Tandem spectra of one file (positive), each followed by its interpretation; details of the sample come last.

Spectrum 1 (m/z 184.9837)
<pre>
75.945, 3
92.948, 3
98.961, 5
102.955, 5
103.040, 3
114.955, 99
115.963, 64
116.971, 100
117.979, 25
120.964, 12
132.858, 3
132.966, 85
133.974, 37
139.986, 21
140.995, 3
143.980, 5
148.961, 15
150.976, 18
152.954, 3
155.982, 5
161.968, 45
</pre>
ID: Reads as inorganic or metal-containing ion. Eluted at 488 s.

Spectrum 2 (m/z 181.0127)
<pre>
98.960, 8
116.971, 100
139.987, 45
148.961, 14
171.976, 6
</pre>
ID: Reads as inorganic or metal-containing ion. Eluted at 467 s.

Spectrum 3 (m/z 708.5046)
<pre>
327.075, 12 (C19H16ClO3+)
383.137, 28 (C23H24ClO3+)
439.199, 52 (C27H32ClO3+)
495.261, 100 (C31H40ClO3+)
551.324, 51 (C35H48ClO3+)
607.386, 60 (C39H56ClO3+)
663.448, 45 (C43H64ClO3+ (C2H7N lost))
</pre>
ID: Best ion formula, uncertain: C45H71ClNO3+. A better scan would help confirm this. Eluted at 514 s.

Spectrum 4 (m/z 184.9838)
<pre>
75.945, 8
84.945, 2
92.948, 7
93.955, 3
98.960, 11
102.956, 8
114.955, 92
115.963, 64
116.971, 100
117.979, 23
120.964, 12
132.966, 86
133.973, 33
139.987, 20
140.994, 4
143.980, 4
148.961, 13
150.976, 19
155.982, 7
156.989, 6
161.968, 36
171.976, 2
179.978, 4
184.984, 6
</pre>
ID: Reads as inorganic or metal-containing ion. Eluted at 465 s.

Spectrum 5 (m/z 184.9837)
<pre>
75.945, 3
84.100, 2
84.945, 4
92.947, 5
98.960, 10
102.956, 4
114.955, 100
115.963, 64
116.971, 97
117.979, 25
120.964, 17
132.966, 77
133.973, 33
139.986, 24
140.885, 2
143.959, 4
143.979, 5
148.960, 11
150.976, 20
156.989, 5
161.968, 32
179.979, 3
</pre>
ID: Reads as inorganic or metal-containing ion. Eluted at 504 s.

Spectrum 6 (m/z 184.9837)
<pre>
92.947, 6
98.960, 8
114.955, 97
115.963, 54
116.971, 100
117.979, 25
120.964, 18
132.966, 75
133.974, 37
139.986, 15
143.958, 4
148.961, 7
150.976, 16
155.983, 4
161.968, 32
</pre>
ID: Reads as inorganic or metal-containing ion. Eluted at 509 s.

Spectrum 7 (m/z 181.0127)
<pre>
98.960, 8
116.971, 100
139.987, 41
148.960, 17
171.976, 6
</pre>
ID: Reads as inorganic or metal-containing ion. Eluted at 481 s.

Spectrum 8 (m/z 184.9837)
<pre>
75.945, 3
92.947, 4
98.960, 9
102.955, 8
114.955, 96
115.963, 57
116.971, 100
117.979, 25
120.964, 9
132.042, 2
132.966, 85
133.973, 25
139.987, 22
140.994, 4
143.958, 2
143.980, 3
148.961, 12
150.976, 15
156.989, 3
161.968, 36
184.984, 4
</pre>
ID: Reads as inorganic or metal-containing ion. Eluted at 481 s.

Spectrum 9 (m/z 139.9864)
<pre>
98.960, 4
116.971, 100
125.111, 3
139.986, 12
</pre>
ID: Reads as inorganic or metal-containing ion. A better scan would help confirm this. Eluted at 509 s.

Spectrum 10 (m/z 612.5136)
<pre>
79.054, 4 (C6H7+)
81.069, 14 (C6H9+)
83.085, 6 (C6H11+)
93.069, 9 (C7H9+)
95.085, 13 (C7H11+)
97.100, 5 (C7H13+)
107.085, 7 (C8H11+)
109.100, 43 (C8H13+)
111.079, 4 (C7H11O+)
119.084, 7 (C9H11+)
121.100, 9 (C9H13+)
125.095, 4
133.100, 4
135.115, 8 (C10H15+)
137.095, 9 (C9H13O+)
139.110, 4 (C9H15O+)
147.115, 4 (C11H15+)
149.131, 9 (C11H17+)
155.105, 32 (C9H15O2+)
161.131, 4 (C12H17+)
173.116, 100 (C9H17O3+)
177.126, 4
195.136, 11 (C12H19O2+)
249.219, 4
259.203, 4
265.250, 5 (C18H33O+)
277.213, 37 (C18H29O2+)
295.224, 23 (C18H31O3+)
</pre>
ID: C36H70NO6+; most likely C36H66O6 as [M+NH4]+. No structure assigned. A better scan would help confirm this. Eluted at 452 s.

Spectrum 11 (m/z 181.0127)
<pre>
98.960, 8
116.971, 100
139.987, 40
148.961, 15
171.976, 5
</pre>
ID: Reads as inorganic or metal-containing ion. Eluted at 462 s.

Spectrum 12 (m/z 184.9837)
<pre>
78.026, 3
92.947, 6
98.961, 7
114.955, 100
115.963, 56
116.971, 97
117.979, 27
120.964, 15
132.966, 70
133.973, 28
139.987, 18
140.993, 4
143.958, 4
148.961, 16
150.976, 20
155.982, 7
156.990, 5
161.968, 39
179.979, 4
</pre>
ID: Reads as inorganic or metal-containing ion. Eluted at 493 s.

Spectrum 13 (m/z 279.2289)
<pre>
79.054, 4
81.069, 95 (C6H9+)
83.085, 2
93.069, 11 (C7H9+)
95.085, 100 (C7H11+)
97.100, 3
107.085, 9 (C8H11+)
109.100, 41 (C8H13+)
119.085, 2
121.100, 8 (C9H13+)
123.116, 25 (C9H15+)
131.084, 8 (C10H11+)
133.100, 3
135.116, 10 (C10H15+)
137.131, 16 (C10H17+)
145.100, 3
149.131, 9 (C11H17+)
151.146, 3
159.115, 7
163.146, 3
173.131, 11
187.147, 3
191.141, 3
195.136, 4 (C12H19O2+ (C6H12 lost))
209.152, 4
243.209, 4
261.220, 4 (C18H29O+ (H2O lost))
279.229, 33 (C18H31O2+ (precursor))
</pre>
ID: Probably FA 18:3, C18H30O2, as [M+H]+. Eluted at 506 s.

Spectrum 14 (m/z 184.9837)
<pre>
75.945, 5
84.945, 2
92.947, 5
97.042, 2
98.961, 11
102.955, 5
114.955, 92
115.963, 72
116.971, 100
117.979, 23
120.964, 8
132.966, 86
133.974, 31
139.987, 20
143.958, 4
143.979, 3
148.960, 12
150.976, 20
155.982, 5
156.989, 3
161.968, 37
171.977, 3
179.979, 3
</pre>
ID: Reads as inorganic or metal-containing ion. Eluted at 476 s.

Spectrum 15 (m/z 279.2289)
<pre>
79.054, 9 (C6H7+)
81.069, 98 (C6H9+)
83.085, 7 (C6H11+)
93.069, 10 (C7H9+)
95.085, 100 (C7H11+)
107.084, 12 (C8H11+)
109.100, 38 (C8H13+)
119.085, 6 (C9H11+)
121.100, 15 (C9H13+)
123.116, 26 (C9H15+)
131.084, 8 (C10H11+)
133.100, 6 (C10H13+)
135.115, 14 (C10H15+)
137.131, 19 (C10H17+)
149.022, 3
149.095, 5 (C10H13O+)
149.131, 10 (C11H17+)
151.147, 5 (C11H19+)
159.116, 7
165.126, 5 (C11H17O+)
173.131, 10
191.141, 5 (C13H19O+ (C5H12O lost))
209.152, 6 (C13H21O2+ (C5H10 lost))
219.055, 11
223.168, 6 (C14H23O2+ (C4H8 lost))
243.209, 6 (C18H27+ (2 H2O lost))
261.219, 7 (C18H29O+ (H2O lost))
279.229, 41 (C18H31O2+ (precursor))
</pre>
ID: Probably FA 18:3, C18H30O2, as [M+H]+. Eluted at 443 s.

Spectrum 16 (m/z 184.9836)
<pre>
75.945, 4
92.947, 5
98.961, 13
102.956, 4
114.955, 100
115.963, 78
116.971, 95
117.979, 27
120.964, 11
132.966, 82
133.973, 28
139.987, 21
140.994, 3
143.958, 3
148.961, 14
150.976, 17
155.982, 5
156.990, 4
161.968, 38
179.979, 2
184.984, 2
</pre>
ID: Reads as inorganic or metal-containing ion. Eluted at 460 s.

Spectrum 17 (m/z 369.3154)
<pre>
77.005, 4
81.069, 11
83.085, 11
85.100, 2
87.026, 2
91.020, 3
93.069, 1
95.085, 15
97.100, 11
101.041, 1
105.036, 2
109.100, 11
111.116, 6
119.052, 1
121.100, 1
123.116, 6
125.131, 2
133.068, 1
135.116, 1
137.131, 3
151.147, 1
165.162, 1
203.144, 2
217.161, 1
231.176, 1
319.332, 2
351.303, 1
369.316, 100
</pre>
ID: Formula candidates: C23H45OS+, score 0.57. If C23H45OS+: assigned ions: 319.332 C23H43+, 231.176 C13H27OS+, 203.144 C11H23OS+, 165.162 C12H21+, 151.147 C11H19+, 137.131 C10H17+, 135.116 C10H15+, 133.068 C6H13OS+, 125.131 C9H17+, 123.116 C9H15+, 121.100 C9H13+, 119.052 C5H11OS+, 111.116 C8H15+, 109.100 C8H13+, 105.036 C4H9OS+, 101.041 C5H9S+, 97.100 C7H13+, 95.085 C7H11+, 93.069 C7H9+, 91.020 C3H7OS+, 87.026 C4H7S+, 85.100 C6H13+, 83.085 C6H11+, 81.069 C6H9+, 77.005 C2H5OS+. Eluted at 444 s.

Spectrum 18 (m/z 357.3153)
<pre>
77.005, 5 (C2H5OS+)
81.069, 5 (C6H9+)
83.085, 13 (C6H11+)
85.101, 6 (C6H13+)
87.026, 6 (C4H7S+)
91.020, 2 (C3H7OS+)
95.085, 5 (C7H11+)
97.100, 14 (C7H13+)
101.041, 2 (C5H9S+)
105.036, 2 (C4H9OS+)
109.100, 3 (C8H13+)
111.116, 6 (C8H15+)
115.056, 1 (C6H11S+)
119.052, 1 (C5H11OS+)
123.116, 2 (C9H15+)
125.131, 1 (C9H17+)
133.067, 1 (C6H13OS+)
147.082, 1 (C7H15OS+)
161.098, 1 (C8H17OS+)
175.114, 1 (C9H19OS+)
189.129, 1 (C10H21OS+)
203.145, 1 (C11H23OS+)
217.161, 1 (C12H25OS+)
231.175, 1 (C13H27OS+)
245.191, 1 (C14H29OS+)
259.206, 1 (C15H31OS+ (C7H14 lost))
339.305, 2 (C22H43S+ (H2O lost))
357.316, 100 (C22H45OS+ (precursor))
</pre>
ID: Best ion formula, uncertain: C22H45OS+. Eluted at 442 s.

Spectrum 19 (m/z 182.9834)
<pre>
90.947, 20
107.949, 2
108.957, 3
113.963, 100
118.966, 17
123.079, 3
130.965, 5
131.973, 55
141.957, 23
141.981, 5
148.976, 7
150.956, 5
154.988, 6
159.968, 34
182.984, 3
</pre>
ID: Reads as inorganic or metal-containing ion. Eluted at 455 s.

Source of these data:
Sample origin: Homo sapiens
Instrument: Q Exactive
Clinical group: no disease reported
Method: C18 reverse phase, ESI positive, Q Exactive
Extract: methanol-water (1:1)
Material: tooth powder
Project: phase2 1000 teeth
Accession: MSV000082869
